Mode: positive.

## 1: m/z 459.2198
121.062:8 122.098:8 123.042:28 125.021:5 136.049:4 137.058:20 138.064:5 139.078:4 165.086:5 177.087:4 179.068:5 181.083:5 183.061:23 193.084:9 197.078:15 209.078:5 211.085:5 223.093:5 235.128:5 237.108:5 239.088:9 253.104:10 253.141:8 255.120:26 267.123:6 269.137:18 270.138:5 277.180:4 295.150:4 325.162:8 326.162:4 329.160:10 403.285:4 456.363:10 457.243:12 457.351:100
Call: Likely magnesium adduct ion: MgC16H38N3O8Cl+. Elutes at 8.2 min.

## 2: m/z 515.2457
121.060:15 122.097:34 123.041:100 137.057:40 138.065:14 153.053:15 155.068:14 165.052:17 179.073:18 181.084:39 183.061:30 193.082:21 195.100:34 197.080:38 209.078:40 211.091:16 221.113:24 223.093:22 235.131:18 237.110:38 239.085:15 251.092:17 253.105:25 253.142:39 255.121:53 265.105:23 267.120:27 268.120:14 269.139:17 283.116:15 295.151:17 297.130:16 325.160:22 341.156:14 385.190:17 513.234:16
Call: Best ion formula, uncertain: C23H40NaO11+. This scan alone may not settle the call. Elutes at 8.2 min.
Peak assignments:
  297.130: C13H22NaO6+
  295.151: C14H24NaO5+
  283.116: C12H20NaO6+
  269.139: C14H21O5+
  267.120: C12H20NaO5+
  265.105: C12H18NaO5+
  255.121: C11H20NaO5+
  253.142: C12H22NaO4+
  253.105: C11H18NaO5+
  251.092: C13H15O5+
  239.085: C19H11+
  237.110: C11H18NaO4+
  235.131: C12H20NaO3+
  209.078: C9H14NaO4+
  197.080: C8H14NaO4+
  181.084: C8H14NaO3+
  165.052: C7H10NaO3+
  155.068: C6H12NaO3+
  153.053: C6H10NaO3+

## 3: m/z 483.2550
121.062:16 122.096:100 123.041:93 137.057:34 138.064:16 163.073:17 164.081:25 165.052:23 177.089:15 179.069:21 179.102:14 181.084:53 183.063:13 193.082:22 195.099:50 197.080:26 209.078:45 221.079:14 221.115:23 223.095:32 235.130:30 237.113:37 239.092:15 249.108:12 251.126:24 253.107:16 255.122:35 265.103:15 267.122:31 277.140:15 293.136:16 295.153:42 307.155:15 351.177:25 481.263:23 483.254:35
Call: Best ion formula, uncertain: C23H40NaO9+. This scan alone may not settle the call. Elutes at 8.2 min.
Peak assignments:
  483.254: C23H40NaO9+ (precursor)
  351.177: C17H28NaO6+
  295.153: C14H24NaO5+
  293.136: C14H22NaO5+
  277.140: C14H22NaO4+
  267.122: C14H19O5+
  253.107: C13H17O5+
  251.126: C12H20NaO4+
  239.092: C12H15O5+
  235.130: C12H20NaO3+
  223.095: C10H16NaO4+
  221.115: C11H18NaO3+
  221.079: C10H14NaO4+
  209.078: C9H14NaO4+
  195.099: C9H16NaO3+
  183.063: C7H12NaO4+
  181.084: C8H14NaO3+
  179.069: C10H11O3+
  177.089: C9H14NaO2+
  165.052: C7H10NaO3+
  163.073: C8H12NaO2+
  121.062: C6H10NaO+

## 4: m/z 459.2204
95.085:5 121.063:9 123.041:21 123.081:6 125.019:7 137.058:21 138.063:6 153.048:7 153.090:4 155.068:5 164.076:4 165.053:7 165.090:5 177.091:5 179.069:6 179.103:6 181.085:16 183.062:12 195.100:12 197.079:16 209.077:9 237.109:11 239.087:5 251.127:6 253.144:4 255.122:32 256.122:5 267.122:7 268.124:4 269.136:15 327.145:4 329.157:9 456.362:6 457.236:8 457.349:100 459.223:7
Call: Likely magnesium adduct ion: MgC16H38N3O8Cl+. Elutes at 8.2 min.

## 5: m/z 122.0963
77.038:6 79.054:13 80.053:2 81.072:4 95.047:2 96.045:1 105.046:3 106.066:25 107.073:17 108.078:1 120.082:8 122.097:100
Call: Ion C8H12N+, likely [M+H]+ of C8H11N; structure open. This scan alone may not settle the call. Elutes at 8.3 min.
Candidates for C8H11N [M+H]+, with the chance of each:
  2,4,6-Trimethylpyridine, Cc1cc(C)nc(C)c1, p=0.35
  2,3,6-trimethylpyridine, Cc1ccc(C)c(C)n1, p=0.04
  something else, p=0.61
Peak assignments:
  122.097: C8H12N+ (precursor)
  107.073: C7H9N+•
  106.066: C7H8N+ (CH4 lost)
  79.054: C6H7+ (C2H5N lost)
  77.038: C6H5+ (C2H7N lost)

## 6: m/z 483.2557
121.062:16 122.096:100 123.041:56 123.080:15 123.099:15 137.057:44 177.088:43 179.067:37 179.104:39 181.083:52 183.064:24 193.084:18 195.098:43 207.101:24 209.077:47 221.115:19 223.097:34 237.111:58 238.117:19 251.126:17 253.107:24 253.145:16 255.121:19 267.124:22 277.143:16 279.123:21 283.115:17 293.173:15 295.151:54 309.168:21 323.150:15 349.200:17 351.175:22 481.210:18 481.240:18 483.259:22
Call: Best ion formula, uncertain: C23H40NaO9+. This scan alone may not settle the call. Elutes at 8.3 min.
Peak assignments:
  483.259: C23H40NaO9+ (precursor)
  349.200: C18H30NaO5+
  309.168: C15H26NaO5+
  295.151: C14H24NaO5+
  293.173: C15H26NaO4+
  283.115: C12H20NaO6+
  267.124: C14H19O5+
  255.121: C11H20NaO5+
  253.145: C14H21O4+
  253.107: C13H17O5+
  251.126: C12H20NaO4+
  237.111: C11H18NaO4+
  223.097: C12H15O4+
  221.115: C11H18NaO3+
  207.101: C12H15O3+
  193.084: C9H14NaO3+
  183.064: C7H12NaO4+
  181.083: C8H14NaO3+
  179.104: C9H16NaO2+
  177.088: C9H14NaO2+
  121.062: C6H10NaO+

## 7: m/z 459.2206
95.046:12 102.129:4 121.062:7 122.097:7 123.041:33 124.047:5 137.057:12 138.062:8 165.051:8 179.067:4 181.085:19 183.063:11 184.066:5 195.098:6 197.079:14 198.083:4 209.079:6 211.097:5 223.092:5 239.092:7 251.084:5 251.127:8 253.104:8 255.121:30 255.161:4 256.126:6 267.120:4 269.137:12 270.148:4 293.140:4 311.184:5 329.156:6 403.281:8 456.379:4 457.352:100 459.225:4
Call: Likely magnesium adduct ion: MgC16H38N3O8Cl+. Elutes at 8.3 min.

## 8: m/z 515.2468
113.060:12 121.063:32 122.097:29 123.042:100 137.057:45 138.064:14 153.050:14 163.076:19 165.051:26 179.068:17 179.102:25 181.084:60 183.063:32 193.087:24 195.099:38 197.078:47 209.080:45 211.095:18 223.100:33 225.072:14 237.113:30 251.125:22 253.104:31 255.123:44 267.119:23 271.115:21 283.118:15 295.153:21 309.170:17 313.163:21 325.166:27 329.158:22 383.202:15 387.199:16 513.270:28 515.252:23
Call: Best ion formula, uncertain: C23H40NaO11+. This scan alone may not settle the call. Elutes at 8.3 min.
Peak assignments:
  515.252: C23H40NaO11+ (precursor)
  387.199: C17H32NaO8+
  329.158: C14H26NaO7+
  325.166: C17H25O6+
  313.163: C14H26NaO6+
  309.170: C17H25O5+
  295.153: C16H23O5+
  283.118: C14H19O6+
  271.115: C11H20NaO6+
  255.123: C13H19O5+
  253.104: C11H18NaO5+
  251.125: C12H20NaO4+
  237.113: C13H17O4+
  211.095: C9H16NaO4+
  197.078: C8H14NaO4+
  195.099: C9H16NaO3+
  193.087: C11H13O3+
  183.063: C7H12NaO4+
  181.084: C8H14NaO3+
  179.068: C8H12NaO3+
  165.051: C7H10NaO3+
  163.076: C10H11O2+
  121.063: C6H10NaO+
  113.060: C6H9O2+

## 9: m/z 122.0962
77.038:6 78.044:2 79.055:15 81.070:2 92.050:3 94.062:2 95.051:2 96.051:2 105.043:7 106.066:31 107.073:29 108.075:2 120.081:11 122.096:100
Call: Ion C8H12N+, likely [M+H]+ of C8H11N; structure open. Elutes at 8.3 min.
Candidates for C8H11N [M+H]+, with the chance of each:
  2,4,6-Trimethylpyridine, Cc1cc(C)nc(C)c1, p=0.21
  3,5-Xylidine, Cc1cc(C)cc(N)c1, p=0.04
  2,3-Xylidine, Cc1cccc(N)c1C, p=0.03
  2,4-Dimethylaniline, Cc1ccc(N)c(C)c1, p=0.03
  something else, p=0.69
Peak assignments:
  122.096: C8H12N+ (precursor)
  107.073: C7H9N+•
  106.066: C7H8N+ (CH4 lost)
  92.050: C6H6N+ (C2H6 lost)
  81.070: C6H9+ (C2H3N lost)
  79.055: C6H7+ (C2H5N lost)
  77.038: C6H5+ (C2H7N lost)

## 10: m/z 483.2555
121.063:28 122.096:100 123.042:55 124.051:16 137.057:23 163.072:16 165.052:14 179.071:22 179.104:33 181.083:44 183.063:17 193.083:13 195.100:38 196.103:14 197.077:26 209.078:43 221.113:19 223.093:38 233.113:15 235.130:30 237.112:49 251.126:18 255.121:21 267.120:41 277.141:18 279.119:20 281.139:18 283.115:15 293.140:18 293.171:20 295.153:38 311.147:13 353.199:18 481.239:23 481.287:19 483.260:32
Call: Best ion formula, uncertain: C23H40NaO9+. This scan alone may not settle the call. Elutes at 8.3 min.
Peak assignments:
  483.260: C23H40NaO9+ (precursor)
  311.147: C14H24NaO6+
  283.115: C12H20NaO6+
  281.139: C15H21O5+
  279.119: C13H20NaO5+
  277.141: C14H22NaO4+
  267.120: C12H20NaO5+
  255.121: C11H20NaO5+
  251.126: C12H20NaO4+
  237.112: C13H17O4+
  235.130: C12H20NaO3+
  209.078: C9H14NaO4+
  195.100: C9H16NaO3+
  193.083: C9H14NaO3+
  183.063: C7H12NaO4+
  181.083: C8H14NaO3+
  179.104: C9H16NaO2+
  179.071: C10H11O3+
  165.052: C7H10NaO3+
  163.072: C8H12NaO2+
  121.063: C6H10NaO+

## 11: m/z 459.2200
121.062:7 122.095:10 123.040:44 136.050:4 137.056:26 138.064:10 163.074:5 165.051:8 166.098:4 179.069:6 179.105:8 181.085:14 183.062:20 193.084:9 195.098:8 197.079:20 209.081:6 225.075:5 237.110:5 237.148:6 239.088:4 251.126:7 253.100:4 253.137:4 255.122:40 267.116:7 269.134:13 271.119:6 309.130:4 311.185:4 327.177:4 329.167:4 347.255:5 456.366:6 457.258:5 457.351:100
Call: Likely magnesium adduct ion: MgC16H38N3O8Cl+. Elutes at 8.3 min.

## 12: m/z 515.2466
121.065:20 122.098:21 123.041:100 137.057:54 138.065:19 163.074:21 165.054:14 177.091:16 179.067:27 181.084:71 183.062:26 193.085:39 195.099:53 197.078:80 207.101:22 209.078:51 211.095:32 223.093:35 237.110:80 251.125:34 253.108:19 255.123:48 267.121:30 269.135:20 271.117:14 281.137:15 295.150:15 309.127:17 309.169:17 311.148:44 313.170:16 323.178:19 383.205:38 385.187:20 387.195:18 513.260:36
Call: Best ion formula, uncertain: C23H40NaO11+. This scan alone may not settle the call. Elutes at 8.3 min.
Peak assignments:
  385.187: C19H29O8+
  383.205: C18H32NaO7+
  311.148: C14H24NaO6+
  309.169: C17H25O5+
  281.137: C13H22NaO5+
  271.117: C13H19O6+
  269.135: C12H22NaO5+
  267.121: C12H20NaO5+
  255.123: C13H19O5+
  251.125: C12H20NaO4+
  237.110: C11H18NaO4+
  211.095: C9H16NaO4+
  209.078: C9H14NaO4+
  207.101: C12H15O3+
  197.078: C8H14NaO4+
  195.099: C9H16NaO3+
  193.085: C11H13O3+
  183.062: C7H12NaO4+
  181.084: C8H14NaO3+
  179.067: C8H12NaO3+
  177.091: C11H13O2+
  121.065: C8H9O+

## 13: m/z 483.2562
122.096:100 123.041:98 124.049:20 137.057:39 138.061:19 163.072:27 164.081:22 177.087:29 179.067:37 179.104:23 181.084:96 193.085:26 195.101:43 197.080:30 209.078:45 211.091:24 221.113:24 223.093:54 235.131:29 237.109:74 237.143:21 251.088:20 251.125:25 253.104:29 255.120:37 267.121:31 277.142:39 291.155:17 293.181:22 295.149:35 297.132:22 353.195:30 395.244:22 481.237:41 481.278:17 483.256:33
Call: Best ion formula, uncertain: C23H40NaO9+. This scan alone may not settle the call. Elutes at 8.3 min.
Peak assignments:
  483.256: C23H40NaO9+ (precursor)
  395.244: C22H35O6+ (CH5NaO3 lost)
  277.142: C14H22NaO4+
  267.121: C12H20NaO5+
  255.120: C11H20NaO5+
  253.104: C11H18NaO5+
  251.125: C12H20NaO4+
  235.131: C12H20NaO3+
  209.078: C9H14NaO4+
  197.080: C10H13O4+
  181.084: C8H14NaO3+
  179.104: C9H16NaO2+
  163.072: C8H12NaO2+

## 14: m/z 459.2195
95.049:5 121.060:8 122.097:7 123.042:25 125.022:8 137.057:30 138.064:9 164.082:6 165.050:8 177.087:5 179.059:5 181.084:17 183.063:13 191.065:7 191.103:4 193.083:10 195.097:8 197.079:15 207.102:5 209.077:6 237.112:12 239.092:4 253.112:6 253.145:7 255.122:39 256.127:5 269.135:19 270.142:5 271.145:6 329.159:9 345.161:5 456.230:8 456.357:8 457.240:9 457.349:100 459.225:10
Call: Likely magnesium adduct ion: MgC16H38N3O8Cl+. Elutes at 8.3 min.

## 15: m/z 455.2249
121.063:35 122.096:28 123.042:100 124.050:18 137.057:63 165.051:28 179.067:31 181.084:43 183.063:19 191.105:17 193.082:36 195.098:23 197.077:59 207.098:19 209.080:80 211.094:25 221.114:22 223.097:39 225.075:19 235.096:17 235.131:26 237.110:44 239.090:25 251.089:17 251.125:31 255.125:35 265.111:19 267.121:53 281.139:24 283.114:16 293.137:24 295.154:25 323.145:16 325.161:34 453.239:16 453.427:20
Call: Ion C21H36NaO9+, likely [M+Na]+ of C21H36O9; structure open. This scan alone may not settle the call. Elutes at 8.3 min.
Peak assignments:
  325.161: C15H26NaO6+
  295.154: C16H23O5+
  281.139: C15H21O5+
  267.121: C12H20NaO5+
  251.125: C12H20NaO4+
  251.089: C11H16NaO5+
  239.090: C10H16NaO5+
  237.110: C11H18NaO4+
  235.131: C12H20NaO3+
  235.096: C13H15O4+
  225.075: C11H13O5+
  223.097: C12H15O4+
  211.094: C9H16NaO4+
  209.080: C11H13O4+
  191.105: C10H16NaO2+
  183.063: C7H12NaO4+
  181.084: C8H14NaO3+
  165.051: C7H10NaO3+
  121.063: C6H10NaO+

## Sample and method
Organism or sample type: Lophiostoma corticola
Instrument: impact HD
Preparation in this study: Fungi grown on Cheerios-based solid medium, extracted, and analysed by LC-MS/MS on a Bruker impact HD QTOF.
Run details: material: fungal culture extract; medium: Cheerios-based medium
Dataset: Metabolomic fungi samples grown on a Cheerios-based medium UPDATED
